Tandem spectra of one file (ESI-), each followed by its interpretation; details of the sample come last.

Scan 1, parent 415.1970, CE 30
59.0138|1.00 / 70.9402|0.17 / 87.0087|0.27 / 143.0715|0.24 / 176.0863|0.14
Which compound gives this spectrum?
Ion formula probably C20H31O9-. (p = 0.71) The spectrum may be mixed. Retention 843 s.
Fragment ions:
  143.0715: C7H11O3-
  87.0087: C3H3O3-
  59.0138: C2H3O2-

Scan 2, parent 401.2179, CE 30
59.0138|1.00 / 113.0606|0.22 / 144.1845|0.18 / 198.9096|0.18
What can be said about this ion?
Ion formula probably C20H33O8-. (p = 0.89) The spectrum may be mixed. Retention 843 s.
Fragment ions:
  113.0606: C6H9O2-
  59.0138: C2H3O2-

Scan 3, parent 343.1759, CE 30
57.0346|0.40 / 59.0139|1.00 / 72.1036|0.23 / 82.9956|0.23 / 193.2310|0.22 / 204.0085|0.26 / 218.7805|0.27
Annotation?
Ion formula probably C17H27O7-. (p = 0.78) The spectrum may be mixed. Retention 844 s.
Fragment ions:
  59.0139: C2H3O2-
  57.0346: C3H5O-

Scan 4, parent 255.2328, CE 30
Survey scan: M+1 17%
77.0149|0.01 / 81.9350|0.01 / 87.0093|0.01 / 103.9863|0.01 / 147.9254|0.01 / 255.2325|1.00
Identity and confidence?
Ion formula probably C16H31O2-. This scan alone may not settle the call. Retention 844 s.

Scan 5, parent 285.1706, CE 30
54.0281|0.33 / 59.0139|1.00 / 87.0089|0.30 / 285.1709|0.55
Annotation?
Ion formula probably C15H25O5-. (p = 0.88) The spectrum may be mixed. Retention 843 s.
Fragment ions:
  285.1709: C15H25O5- (precursor)
  87.0089: C3H3O3-
  59.0139: C2H3O2-

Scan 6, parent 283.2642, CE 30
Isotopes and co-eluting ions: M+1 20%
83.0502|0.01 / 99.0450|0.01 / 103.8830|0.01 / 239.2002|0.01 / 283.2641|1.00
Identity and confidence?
Ion formula probably C18H35O2-. May be an in-source fragment. Retention 844 s.

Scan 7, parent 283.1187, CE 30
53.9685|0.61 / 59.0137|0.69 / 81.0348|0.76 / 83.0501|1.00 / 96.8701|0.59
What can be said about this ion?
Ion formula probably C14H19O6-. (p = 0.53) The spectrum may be mixed. Retention 843 s.
Fragment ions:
  83.0501: C5H7O-
  81.0348: C5H5O-
  59.0137: C2H3O2-

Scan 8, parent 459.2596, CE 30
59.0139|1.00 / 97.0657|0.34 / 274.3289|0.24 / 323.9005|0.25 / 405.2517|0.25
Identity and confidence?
Ion formula probably C23H39O9-. (p = 0.71) The spectrum may be mixed. Retention 844 s.
Fragment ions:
  97.0657: C6H9O-
  59.0139: C2H3O2-

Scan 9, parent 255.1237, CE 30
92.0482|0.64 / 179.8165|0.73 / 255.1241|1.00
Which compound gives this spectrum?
Ion formula probably C13H19O5-. This scan alone may not settle the call. The spectrum may be mixed. Retention 843 s.

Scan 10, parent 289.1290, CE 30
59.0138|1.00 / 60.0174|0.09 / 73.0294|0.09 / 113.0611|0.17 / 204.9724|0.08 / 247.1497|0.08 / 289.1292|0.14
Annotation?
Ion formula probably C13H21O7-. (p = 0.80) The spectrum may be mixed. Retention 844 s.
Fragment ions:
  289.1292: C13H21O7- (precursor)
  113.0611: C6H9O2-
  73.0294: C3H5O2-
  59.0138: C2H3O2-

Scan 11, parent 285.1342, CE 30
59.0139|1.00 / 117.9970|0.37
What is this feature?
Likely formula C14H22O6 ([M-H]-, ion C14H21O6-). This scan alone may not settle the call. (p = 0.79) The spectrum may be mixed. Retention 844 s.
Fragment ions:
  59.0139: C2H3O2-

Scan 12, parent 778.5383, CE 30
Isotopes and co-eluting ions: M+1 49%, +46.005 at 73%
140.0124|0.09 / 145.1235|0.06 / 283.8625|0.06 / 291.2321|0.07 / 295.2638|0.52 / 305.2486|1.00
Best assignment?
Likely formula C44H78NO8P ([M-H]-, ion C44H77NO8P-). Likely class: Glycerophospholipids. (p = 0.96). Retention 843 s.
Fragment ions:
  305.2486: C20H33O2-
  295.2638: C19H35O2-
  291.2321: C19H31O2-
  145.1235: C8H17O2-
  140.0124: C2H7NO4P-

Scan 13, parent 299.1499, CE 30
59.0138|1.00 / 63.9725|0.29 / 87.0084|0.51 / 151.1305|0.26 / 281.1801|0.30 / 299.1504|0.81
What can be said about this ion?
Ion formula C15H23O6-; adduct and structure open. This scan alone may not settle the call. (p = 0.96) The spectrum may be mixed. Retention 844 s.
Fragment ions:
  299.1504: C15H23O6- (precursor)
  87.0084: C3H3O3-
  59.0138: C2H3O2-

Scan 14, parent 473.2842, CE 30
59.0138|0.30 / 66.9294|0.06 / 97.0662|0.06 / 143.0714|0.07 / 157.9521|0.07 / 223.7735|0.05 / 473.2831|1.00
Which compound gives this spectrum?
Formula candidates: C27H41N2O3S- 0.11. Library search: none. The spectrum may be mixed. Retention 843 s.

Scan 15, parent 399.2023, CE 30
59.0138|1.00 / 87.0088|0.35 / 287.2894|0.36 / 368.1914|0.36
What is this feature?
Ion formula probably C20H31O8-. (p = 0.64) The spectrum may be mixed. Retention 843 s.
Fragment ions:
  87.0088: C3H3O3-
  59.0138: C2H3O2-

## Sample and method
Organism or sample type: Caenorhabditis elegans
Acquired on: Thermo Orbitrap ID-X Tribrid
Preparation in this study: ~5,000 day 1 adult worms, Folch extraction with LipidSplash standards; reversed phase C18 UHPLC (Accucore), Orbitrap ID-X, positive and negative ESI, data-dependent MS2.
Medium: NGM plates with OP50, 51 mM NaCl
Time: day 1 adult
Material: whole worms (day 1 adults)
Method: negative mode lipidomics, C18
Genotype: wild type
Title: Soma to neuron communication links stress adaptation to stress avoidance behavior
